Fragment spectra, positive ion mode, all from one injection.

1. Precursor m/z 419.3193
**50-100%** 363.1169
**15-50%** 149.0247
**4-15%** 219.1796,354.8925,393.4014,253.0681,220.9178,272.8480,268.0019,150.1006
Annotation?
Best ion formula, uncertain: C26H43O4+. tR 120 s.

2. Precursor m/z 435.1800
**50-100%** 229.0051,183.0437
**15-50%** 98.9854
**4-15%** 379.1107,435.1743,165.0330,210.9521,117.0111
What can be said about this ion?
Not annotated. tR 119 s.

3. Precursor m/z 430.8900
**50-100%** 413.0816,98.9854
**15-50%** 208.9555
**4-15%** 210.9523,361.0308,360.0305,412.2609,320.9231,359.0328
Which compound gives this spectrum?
Likely inorganic or metal-containing ion. tR 132 s.

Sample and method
Organism: Mus musculus
Mass spectrometer: LTQ Orbitrap Velos
Preparation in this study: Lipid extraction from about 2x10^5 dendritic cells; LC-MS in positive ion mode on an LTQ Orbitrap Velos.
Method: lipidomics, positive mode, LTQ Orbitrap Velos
Treatment: mock inoculum
Material: dendritic cells
Time: 24 h
Project: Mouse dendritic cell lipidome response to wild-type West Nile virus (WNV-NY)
